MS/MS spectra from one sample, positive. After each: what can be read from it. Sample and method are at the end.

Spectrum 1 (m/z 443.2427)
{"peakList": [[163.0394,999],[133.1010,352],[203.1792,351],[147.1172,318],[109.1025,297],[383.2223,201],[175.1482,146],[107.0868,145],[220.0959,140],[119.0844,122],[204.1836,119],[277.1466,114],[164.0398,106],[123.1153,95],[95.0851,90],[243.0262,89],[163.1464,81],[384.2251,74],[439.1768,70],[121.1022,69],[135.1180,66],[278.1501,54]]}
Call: Likely 3-O-Acetylepisamarcandin, CC(=O)OC1CCC2(C)C(COc3ccc4ccc(=O)oc4c3)C(C)(O)CCC2C1(C)C or a close isomer (C26H34O6, [M+H]+). Likely class: Coumarins and derivatives. Estimated probability 0.76. Observed at 6.5 min.
Peak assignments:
- 95.0851: C7H11+
- 121.1022: C9H13+
- 133.1010: C10H13+
- 147.1172: C11H15+
- 175.1482: C13H19+
- 203.1792: C15H23+
- 383.2223: C24H31O4+ loss of C2H4O2
Ranked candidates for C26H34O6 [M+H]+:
- 3-O-Acetylepisamarcandin, CC(=O)OC1CCC2(C)C(COc3ccc4ccc(=O)oc4c3)C(C)(O)CCC2C1(C)C, p=10%
- CC(=O)OC1CCC2(C)C(COc3ccc4ccc(=O)oc4c3)C(C)C(O)CC2C1(C)C, p=4%
- CC(=O)OC1C(C)(O)CCC(CCC(C)=CCOc2ccc3ccc(=O)oc3c2)C1(C)C, p=3%
- not listed, p=83%

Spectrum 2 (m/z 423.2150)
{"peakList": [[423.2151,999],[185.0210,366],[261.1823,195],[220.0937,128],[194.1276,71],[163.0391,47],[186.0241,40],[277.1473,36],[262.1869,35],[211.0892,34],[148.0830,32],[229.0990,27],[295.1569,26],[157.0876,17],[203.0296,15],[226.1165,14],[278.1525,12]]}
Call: C24H32NaO5+; most likely C24H32O5 as [M+Na]+. No structure assigned. Estimated probability 0.89. Observed at 6.5 min.
Peak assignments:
- 185.0210: C9H6NaO3+
- 261.1823: C15H26NaO2+ loss of C9H6O3
- 423.2151: precursor
Ranked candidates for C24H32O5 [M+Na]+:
- CC1(O)CCC2C(C)(C)C(O)CCC2(C)C1COc1ccc2ccc(=O)oc2c1, p=7%
- 10'R-karatavicinol, CC(=CCOc1ccc2ccc(=O)oc2c1)CCC=C(C)CCC(O)C(C)(C)O, p=7%
- not listed, p=86%

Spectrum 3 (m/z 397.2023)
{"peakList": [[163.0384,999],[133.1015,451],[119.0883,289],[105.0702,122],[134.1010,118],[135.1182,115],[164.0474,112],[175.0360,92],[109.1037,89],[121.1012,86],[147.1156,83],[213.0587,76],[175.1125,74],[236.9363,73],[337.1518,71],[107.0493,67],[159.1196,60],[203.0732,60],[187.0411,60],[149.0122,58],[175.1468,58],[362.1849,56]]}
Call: C24H29O5+; most likely C24H28O5 as [M+H]+. No structure assigned. Estimated probability 0.89. Observed at 6.7 min.
Peak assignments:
- 105.0702: C8H9+
- 107.0493: C7H7O+
- 121.1012: C9H13+
- 133.1015: C10H13+
- 164.0474: C9H8O3+•
- 175.1125: C12H15O+

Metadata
Source given for the study: food metagenome
Mass spectrometer: maXis
Sample metadata: material: hing powder; method: dilution 10x
Project: GFOP - subsets - Qemistree
